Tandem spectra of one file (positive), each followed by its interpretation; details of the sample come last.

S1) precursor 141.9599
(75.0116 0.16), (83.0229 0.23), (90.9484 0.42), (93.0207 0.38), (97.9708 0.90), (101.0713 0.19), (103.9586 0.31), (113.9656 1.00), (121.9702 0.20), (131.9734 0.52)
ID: Reads as inorganic or metal-containing ion. RT 7.0 min.

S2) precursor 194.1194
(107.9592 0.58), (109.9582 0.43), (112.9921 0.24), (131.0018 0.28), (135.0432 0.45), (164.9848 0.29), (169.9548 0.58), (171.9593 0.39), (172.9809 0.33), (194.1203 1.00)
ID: Reads as inorganic or metal-containing ion. A better scan would help confirm this. RT 6.7 min.

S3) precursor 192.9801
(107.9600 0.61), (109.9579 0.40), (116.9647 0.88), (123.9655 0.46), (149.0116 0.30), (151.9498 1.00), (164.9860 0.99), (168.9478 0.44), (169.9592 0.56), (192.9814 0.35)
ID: Reads as inorganic or metal-containing ion. RT 7.0 min.

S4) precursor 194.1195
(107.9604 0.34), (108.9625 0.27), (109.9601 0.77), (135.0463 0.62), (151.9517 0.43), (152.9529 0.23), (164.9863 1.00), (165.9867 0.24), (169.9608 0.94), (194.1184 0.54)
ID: Reads as inorganic or metal-containing ion. A better scan would help confirm this. RT 6.7 min.

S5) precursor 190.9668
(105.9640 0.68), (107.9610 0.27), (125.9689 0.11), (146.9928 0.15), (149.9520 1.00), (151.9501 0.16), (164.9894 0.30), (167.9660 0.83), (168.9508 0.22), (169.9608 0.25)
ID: Reads as inorganic or metal-containing ion. RT 6.9 min.

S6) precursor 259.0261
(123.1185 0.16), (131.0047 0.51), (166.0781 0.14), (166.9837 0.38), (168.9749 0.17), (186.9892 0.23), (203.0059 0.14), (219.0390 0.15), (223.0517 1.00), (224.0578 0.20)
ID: Mass differences fit HCl to 223.0517. No formula scored well. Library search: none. RT 7.0 min.

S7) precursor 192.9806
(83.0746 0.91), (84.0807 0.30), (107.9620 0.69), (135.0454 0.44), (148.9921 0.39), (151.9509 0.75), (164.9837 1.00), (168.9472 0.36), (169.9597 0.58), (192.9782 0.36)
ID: Reads as inorganic or metal-containing ion. RT 6.7 min.

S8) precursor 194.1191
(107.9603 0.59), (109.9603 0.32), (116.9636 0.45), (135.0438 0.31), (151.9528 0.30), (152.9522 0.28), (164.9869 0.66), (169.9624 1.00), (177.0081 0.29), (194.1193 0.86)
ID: Reads as inorganic or metal-containing ion. A better scan would help confirm this. RT 6.8 min.

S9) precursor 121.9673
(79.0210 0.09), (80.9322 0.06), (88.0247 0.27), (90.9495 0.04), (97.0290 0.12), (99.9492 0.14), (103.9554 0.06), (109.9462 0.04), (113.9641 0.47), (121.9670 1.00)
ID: Reads as inorganic or metal-containing ion. A better scan would help confirm this. RT 6.8 min.

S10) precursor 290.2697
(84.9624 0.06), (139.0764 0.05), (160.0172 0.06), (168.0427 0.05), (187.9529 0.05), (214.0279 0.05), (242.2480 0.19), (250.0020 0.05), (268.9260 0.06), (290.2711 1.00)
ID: Tentative composition C16H36NO3+. RT 6.9 min.

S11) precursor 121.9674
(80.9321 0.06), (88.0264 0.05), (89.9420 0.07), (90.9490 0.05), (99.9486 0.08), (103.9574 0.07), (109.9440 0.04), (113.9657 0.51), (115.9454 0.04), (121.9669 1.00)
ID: Reads as inorganic or metal-containing ion. RT 6.8 min.

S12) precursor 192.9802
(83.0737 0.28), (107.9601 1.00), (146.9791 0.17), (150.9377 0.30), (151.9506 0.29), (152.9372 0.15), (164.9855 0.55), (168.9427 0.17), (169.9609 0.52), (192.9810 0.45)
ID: Reads as inorganic or metal-containing ion. RT 6.7 min.

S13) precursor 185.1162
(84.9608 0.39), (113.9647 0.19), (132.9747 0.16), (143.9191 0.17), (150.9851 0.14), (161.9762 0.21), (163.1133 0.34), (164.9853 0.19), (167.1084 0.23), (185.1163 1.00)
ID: No formula scored well. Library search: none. RT 6.9 min.

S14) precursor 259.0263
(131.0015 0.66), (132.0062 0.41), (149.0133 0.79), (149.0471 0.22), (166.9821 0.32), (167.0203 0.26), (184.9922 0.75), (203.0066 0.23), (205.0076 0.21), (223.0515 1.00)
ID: Mass differences fit HCl to 223.0515. No formula scored well. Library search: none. RT 6.9 min.

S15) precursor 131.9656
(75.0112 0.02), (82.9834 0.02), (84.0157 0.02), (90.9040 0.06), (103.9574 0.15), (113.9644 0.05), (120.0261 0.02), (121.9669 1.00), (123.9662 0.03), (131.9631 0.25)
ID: Reads as inorganic or metal-containing ion. RT 6.9 min.

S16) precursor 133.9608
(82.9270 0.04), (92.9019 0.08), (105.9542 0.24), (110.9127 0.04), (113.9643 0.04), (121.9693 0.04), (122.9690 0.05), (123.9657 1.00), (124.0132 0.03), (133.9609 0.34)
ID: Reads as inorganic or metal-containing ion. A better scan would help confirm this. RT 6.8 min.

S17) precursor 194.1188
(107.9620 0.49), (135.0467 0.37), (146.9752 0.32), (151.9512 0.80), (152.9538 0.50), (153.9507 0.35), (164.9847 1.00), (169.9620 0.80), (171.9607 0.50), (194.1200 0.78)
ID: Reads as inorganic or metal-containing ion. RT 6.8 min.

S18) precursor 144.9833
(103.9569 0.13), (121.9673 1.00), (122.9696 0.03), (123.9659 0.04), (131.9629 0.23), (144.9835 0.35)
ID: Probably not a sample metabolite as such: chromium adduct ion, CrC2H7NO3+. A better scan would help confirm this. RT 6.9 min.

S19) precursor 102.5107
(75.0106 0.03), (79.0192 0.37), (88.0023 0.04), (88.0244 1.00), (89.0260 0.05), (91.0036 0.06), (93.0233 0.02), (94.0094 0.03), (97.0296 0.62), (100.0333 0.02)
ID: No formula scored well. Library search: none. RT 6.9 min.

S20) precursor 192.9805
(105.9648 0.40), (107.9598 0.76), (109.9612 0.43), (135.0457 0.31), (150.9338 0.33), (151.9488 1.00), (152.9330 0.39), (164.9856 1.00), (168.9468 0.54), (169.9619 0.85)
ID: Reads as inorganic or metal-containing ion. RT 6.7 min.

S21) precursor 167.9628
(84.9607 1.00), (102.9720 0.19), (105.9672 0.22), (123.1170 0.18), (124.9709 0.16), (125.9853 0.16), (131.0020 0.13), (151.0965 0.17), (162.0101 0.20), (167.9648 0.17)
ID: No formula scored well. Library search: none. RT 7.0 min.

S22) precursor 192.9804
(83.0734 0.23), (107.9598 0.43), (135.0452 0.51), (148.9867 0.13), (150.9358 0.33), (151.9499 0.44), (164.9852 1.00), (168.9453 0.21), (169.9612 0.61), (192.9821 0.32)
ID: Reads as inorganic or metal-containing ion. A better scan would help confirm this. RT 6.7 min.

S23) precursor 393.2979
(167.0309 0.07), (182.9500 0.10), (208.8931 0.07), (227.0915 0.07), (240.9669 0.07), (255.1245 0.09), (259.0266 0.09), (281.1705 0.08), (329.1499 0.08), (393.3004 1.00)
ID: Tentative composition C22H42NaO4+. Another ion of the same compound would help confirm this. RT 6.9 min.

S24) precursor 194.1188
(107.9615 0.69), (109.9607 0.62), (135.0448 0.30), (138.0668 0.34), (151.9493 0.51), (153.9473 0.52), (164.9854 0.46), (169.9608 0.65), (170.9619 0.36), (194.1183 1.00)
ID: Reads as inorganic or metal-containing ion. RT 6.7 min.

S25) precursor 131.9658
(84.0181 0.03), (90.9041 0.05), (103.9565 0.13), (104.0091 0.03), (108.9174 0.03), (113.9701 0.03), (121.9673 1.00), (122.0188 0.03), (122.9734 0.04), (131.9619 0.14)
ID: Reads as inorganic or metal-containing ion. RT 6.8 min.

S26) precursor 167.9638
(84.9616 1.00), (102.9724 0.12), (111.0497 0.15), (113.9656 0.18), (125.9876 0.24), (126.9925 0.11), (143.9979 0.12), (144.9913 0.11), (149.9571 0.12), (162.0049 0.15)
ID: Reads as inorganic or metal-containing ion. A better scan would help confirm this. RT 7.0 min.

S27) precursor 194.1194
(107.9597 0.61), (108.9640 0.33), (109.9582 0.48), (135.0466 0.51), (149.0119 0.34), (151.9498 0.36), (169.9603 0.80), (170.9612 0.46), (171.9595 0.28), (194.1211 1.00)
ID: Reads as inorganic or metal-containing ion. A better scan would help confirm this. RT 6.7 min.

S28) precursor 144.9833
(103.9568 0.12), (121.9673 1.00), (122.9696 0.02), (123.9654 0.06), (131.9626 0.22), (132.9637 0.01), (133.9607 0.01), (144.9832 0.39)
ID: Probably not a sample metabolite as such: chromium adduct ion, CrC2H7NO3+. A better scan would help confirm this. RT 6.9 min.

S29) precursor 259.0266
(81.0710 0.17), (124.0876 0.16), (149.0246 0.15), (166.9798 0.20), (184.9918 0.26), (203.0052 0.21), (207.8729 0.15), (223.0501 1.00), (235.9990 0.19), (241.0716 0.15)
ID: Mass differences fit HCl to 223.0501. No formula scored well. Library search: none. RT 7.0 min.

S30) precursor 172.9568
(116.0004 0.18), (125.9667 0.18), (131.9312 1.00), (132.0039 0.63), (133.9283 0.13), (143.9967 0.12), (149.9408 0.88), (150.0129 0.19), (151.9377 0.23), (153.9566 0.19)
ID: Reads as inorganic or metal-containing ion. RT 7.0 min.

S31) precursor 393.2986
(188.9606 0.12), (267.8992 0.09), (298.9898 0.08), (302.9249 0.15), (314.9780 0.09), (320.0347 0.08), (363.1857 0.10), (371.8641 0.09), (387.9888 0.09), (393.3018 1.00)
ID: Tentative composition C22H42NaO4+. Another ion of the same compound would help confirm this. RT 6.9 min.

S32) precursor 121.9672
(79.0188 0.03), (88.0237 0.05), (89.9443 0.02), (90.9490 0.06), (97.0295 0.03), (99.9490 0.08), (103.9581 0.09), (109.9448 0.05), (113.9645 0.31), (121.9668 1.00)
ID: Reads as inorganic or metal-containing ion. RT 6.8 min.

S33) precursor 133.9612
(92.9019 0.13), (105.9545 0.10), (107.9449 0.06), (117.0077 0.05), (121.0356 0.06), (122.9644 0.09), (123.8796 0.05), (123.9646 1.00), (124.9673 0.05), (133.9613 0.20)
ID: Reads as inorganic or metal-containing ion. A better scan would help confirm this. RT 7.0 min.

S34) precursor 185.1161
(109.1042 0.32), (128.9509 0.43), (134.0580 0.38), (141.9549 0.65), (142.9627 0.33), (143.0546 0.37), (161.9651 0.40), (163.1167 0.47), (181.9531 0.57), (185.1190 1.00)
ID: Tentative composition C10H17O3+. A better scan would help confirm this. Some main peaks are unassigned, so the spectrum may be mixed. RT 6.9 min.

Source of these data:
Acquired on: maXis 4G
Run type: blank
Study: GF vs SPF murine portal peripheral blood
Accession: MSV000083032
